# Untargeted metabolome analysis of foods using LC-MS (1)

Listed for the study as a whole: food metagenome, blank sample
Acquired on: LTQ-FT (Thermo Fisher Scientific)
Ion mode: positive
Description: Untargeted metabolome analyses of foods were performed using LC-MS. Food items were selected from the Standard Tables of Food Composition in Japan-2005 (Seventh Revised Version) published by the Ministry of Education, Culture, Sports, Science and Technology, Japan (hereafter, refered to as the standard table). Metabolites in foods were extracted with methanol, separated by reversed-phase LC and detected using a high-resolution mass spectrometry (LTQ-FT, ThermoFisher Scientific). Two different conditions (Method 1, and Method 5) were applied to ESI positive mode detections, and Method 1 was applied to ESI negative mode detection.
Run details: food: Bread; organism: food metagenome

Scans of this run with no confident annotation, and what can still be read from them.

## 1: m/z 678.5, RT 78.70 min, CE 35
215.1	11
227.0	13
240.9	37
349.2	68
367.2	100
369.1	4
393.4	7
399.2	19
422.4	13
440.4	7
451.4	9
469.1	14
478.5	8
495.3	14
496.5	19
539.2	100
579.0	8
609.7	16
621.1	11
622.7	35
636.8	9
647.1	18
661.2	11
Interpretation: Tentative composition C36H73NO8P+. This scan alone may not settle the call.

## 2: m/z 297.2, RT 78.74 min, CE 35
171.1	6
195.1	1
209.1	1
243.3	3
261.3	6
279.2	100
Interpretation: Tentative composition C18H33O3+. This scan alone may not settle the call.

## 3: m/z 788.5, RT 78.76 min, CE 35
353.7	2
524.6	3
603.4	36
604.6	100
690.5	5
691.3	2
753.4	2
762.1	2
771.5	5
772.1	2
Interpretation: Tentative composition C42H79NO10P+. Estimated probability 0.58.

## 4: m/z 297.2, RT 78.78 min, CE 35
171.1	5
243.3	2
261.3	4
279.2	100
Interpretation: Tentative composition C18H33O3+. This scan alone may not settle the call.

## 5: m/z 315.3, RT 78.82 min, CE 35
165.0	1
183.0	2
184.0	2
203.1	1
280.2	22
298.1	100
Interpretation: Tentative composition C18H35O4+. This ion alone may not settle the call.

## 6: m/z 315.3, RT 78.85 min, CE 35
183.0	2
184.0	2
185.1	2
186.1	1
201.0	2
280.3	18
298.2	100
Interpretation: Tentative composition C18H35O4+. This ion alone may not settle the call.

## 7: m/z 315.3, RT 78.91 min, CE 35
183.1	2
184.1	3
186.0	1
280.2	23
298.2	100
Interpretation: Tentative composition C18H35O4+. This ion alone may not settle the call.

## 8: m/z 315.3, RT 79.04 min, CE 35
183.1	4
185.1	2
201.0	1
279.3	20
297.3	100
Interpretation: Tentative composition C18H35O4+. This ion alone may not settle the call.

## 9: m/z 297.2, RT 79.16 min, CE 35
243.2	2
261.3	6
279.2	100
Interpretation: Tentative composition C18H33O3+. This scan alone may not settle the call.

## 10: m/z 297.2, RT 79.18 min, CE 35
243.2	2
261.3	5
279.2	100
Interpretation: Tentative composition C18H33O3+. This scan alone may not settle the call.

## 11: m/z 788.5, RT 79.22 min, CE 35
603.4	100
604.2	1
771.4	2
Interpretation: Tentative composition C42H79NO10P+. This scan alone may not settle the call.

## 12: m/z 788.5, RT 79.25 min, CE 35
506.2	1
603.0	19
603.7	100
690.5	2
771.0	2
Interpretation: Tentative composition C42H79NO10P+. This scan alone may not settle the call.

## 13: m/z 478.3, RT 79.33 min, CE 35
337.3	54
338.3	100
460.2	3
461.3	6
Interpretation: A weak lead: LPE 18:2, C23H44NO7P, [M+H]+. This scan alone may not settle the call. Estimated probability 0.67.

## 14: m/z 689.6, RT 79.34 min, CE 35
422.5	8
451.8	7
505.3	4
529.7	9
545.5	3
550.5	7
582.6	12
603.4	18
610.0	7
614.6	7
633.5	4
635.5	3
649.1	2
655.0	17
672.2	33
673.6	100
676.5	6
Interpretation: Likely inorganic or metal-containing ion. Estimated probability 0.65.

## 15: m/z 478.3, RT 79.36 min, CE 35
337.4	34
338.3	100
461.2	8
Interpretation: Tentative composition C23H45NO7P+. This scan alone may not settle the call. Estimated probability 0.70.
